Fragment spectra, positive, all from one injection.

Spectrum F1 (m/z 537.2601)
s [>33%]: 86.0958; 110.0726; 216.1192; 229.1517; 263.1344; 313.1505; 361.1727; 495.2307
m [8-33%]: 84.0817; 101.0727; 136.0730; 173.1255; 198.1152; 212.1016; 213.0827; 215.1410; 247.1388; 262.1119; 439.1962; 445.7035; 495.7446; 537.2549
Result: Small ions: 86.0958 C5H12N+, 84.0817 C5H10N+. Formula: undetermined. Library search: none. Retention time: 3.0 min.

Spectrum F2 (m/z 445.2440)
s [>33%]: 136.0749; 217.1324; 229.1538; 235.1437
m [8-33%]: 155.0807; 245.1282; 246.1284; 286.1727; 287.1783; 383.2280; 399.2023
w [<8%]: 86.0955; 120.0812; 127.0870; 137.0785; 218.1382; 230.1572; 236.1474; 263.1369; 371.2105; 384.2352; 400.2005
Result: Precursor loses C2H6O to 399.2023. Small ions: 127.0870 C6H11N2O+, 120.0812 C8H10N+, 86.0955 C5H12N+. Candidate ion formulas, none certain: C23H33N4O5+ (91% of fragment height). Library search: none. Retention time: 3.1 min.

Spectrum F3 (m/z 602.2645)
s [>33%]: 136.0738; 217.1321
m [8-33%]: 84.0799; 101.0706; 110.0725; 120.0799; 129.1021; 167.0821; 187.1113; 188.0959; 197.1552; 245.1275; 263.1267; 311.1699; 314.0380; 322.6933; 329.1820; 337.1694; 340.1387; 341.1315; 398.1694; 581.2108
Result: Likely formula C29H39N5O7S ([M+H]+, ion C29H40N5O7S+). This scan alone may not settle the call. Estimated probability 0.91. Retention time: 3.2 min.
Candidates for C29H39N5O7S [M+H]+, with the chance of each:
20% CSCCC(NC(=O)C1CCC(=O)N1)C(=O)N1CCCC1C(=O)NC(Cc1ccccc1)C(=O)N1CCCC1C(=O)O (in silico)
80% not listed

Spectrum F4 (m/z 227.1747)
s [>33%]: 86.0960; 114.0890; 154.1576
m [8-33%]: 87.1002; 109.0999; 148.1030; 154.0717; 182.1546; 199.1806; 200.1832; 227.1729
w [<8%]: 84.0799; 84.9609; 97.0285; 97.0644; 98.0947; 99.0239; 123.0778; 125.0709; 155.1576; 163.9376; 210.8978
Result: Precursor loses CO to 199.1806. Composition C12H23N2O2+; not identified further. This scan alone may not settle the call. Estimated probability 0.96. Retention time: 3.2 min.

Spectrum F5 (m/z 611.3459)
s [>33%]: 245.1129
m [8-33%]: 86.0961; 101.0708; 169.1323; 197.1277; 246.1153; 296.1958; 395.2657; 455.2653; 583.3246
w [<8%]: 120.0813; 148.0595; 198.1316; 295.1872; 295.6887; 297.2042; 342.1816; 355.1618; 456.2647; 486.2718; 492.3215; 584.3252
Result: Small ions: 120.0813 C8H10N+, 101.0708 C4H9N2O+, 86.0961 C5H12N+. Formula: undetermined. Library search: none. Retention time: 3.2 min.

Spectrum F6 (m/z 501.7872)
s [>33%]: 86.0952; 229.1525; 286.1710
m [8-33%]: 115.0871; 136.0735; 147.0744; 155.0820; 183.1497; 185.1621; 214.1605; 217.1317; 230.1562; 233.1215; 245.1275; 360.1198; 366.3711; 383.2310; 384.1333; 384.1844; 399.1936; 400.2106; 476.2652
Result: Small ions: 115.0871 C5H11N2O+. Formula: undetermined. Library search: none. Retention time: 3.3 min.

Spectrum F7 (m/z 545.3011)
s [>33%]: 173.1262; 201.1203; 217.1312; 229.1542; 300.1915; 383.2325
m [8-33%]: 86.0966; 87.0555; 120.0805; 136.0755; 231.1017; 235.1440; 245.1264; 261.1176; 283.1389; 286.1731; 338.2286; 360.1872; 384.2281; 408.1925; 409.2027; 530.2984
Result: Small ions: 120.0805 C8H10N+, 87.0555 C3H7N2O+, 86.0966 C5H12N+. Formula: undetermined. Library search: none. Retention time: 3.3 min.

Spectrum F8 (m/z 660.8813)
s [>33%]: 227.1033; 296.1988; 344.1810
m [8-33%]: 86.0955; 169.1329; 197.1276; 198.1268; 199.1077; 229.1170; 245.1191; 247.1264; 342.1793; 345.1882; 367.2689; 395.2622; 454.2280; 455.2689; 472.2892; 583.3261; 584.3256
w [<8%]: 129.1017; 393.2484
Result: Small ions: 86.0955 C5H12N+. Formula: undetermined. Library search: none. Retention time: 3.3 min.

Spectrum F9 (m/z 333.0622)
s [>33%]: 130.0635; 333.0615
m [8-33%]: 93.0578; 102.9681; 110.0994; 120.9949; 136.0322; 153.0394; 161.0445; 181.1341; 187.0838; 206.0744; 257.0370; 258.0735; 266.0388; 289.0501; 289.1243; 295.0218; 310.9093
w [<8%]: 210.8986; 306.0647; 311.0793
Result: [M+Na]+ of C12H14N4O4S; probably Sulfadimethoxine, COc1cc(NS(=O)(=O)c2ccc(N)cc2)nc(OC)n1 or a near isomer. Another ion of the same compound would help confirm this. Estimated probability 0.74. Retention time: 3.4 min.

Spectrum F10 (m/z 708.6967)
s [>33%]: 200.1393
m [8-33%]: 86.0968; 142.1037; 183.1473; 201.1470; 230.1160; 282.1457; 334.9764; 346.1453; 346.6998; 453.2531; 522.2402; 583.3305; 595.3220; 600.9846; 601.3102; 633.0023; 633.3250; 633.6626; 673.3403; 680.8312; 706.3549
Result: Precursor loses C2H5NO2 to 633.6626. Small ions: 86.0968 C5H12N+. Formula: undetermined. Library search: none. Retention time: 3.5 min.

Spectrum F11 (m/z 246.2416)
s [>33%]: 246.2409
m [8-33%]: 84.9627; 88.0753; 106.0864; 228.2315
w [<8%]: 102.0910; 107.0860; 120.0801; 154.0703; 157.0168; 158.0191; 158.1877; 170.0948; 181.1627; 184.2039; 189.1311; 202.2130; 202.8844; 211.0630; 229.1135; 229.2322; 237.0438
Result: Precursor loses H2O to 228.2315. Small ions: 106.0864 C4H12NO2+, 88.0753 C4H10NO+. Candidate ion formulas, none certain: C14H32NO2+ (40% of fragment height). If right, neutral C14H31NO2, [M+H]+. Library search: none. Retention time: 3.6 min.

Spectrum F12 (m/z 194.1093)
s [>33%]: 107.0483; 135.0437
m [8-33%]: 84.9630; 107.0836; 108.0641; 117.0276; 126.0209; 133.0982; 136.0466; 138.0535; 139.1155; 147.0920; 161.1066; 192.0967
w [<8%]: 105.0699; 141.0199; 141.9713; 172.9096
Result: Formula: undetermined. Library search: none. Retention time: 3.8 min.

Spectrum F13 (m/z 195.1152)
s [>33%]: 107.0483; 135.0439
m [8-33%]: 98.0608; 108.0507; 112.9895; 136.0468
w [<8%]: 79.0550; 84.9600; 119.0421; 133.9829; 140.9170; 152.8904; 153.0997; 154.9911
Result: Small ions: 98.0608 C5H8NO+, 79.0550 C6H7+. Formula: undetermined. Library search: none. Retention time: 4.0 min.

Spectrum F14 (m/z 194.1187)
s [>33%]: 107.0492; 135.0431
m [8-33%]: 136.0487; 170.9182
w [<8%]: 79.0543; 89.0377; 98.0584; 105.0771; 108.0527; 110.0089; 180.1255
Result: Composition C11H16NO2+; not identified further. This scan alone may not settle the call. Estimated probability 0.96. Retention time: 4.2 min.

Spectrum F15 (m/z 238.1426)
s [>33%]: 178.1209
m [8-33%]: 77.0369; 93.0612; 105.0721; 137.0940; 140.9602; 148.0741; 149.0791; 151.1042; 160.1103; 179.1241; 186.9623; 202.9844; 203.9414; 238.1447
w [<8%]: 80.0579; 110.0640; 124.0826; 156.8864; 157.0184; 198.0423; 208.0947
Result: Precursor loses C2H4O2 to 178.1209. Composition C13H20NO3+; not identified further. This scan alone may not settle the call. Retention time: 4.3 min.

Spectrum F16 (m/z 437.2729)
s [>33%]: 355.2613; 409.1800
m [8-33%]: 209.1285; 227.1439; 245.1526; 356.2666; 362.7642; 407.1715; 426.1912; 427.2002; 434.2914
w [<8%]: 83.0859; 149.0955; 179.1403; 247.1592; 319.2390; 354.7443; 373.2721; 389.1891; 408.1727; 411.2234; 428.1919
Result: Ion formula probably C25H41O4S+. This scan alone may not settle the call. Much of the strong signal is not assigned to this ion. Retention time: 4.7 min.

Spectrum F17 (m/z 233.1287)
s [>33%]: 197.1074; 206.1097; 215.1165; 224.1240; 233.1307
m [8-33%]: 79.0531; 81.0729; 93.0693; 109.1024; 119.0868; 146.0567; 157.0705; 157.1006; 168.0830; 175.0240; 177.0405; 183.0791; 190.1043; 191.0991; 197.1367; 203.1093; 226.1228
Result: Precursor loses 2 H2O to 197.1074. Small ions: 157.1006 C12H13+, 93.0693 C7H9+. Formula: undetermined. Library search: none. Retention time: 4.7 min.

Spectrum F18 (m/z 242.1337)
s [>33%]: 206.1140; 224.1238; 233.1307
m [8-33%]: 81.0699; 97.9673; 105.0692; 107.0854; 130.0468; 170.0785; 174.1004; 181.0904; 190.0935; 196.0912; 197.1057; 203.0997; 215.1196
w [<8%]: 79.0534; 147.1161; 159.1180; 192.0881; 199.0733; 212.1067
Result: Precursor loses H2O to 224.1238. Small ions: 107.0854 C8H11+, 81.0699 C6H9+. Formula: undetermined. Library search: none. Retention time: 4.7 min.

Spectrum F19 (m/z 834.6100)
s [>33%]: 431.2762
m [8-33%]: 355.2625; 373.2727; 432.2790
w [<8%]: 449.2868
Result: Ion formula probably C48H84NO10+. Retention time: 4.7 min.

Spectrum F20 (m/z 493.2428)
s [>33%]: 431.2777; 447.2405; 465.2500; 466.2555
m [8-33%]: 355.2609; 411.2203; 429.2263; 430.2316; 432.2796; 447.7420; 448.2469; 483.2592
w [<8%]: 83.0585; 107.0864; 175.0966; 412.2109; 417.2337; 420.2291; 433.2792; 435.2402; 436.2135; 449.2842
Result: Precursor loses CH2O2 + H2O to 429.2263. Ion formula probably C26H37O9+. Retention time: 4.8 min.

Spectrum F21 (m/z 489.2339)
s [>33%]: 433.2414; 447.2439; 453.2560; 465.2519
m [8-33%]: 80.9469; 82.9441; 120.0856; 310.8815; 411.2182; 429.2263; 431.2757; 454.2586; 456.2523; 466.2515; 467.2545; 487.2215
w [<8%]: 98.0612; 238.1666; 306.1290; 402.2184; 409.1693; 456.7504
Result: Precursor loses HCl to 453.2560. Formula: undetermined. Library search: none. Retention time: 4.8 min.

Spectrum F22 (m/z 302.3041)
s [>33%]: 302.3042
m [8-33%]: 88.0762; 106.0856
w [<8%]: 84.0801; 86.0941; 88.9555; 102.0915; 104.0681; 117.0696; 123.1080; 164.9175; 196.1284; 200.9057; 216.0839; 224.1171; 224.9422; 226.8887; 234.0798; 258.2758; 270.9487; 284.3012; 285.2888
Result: Composition C18H40NO2+; not identified further. This scan alone may not settle the call. Retention time: 4.9 min.

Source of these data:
Instrument: maXis
Method: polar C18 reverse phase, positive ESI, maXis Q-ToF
Extract: methanol
Run type: medium control
Strain: Veillonella montpellierensis DNF00314
Time: 72 h anaerobic incubation
Medium: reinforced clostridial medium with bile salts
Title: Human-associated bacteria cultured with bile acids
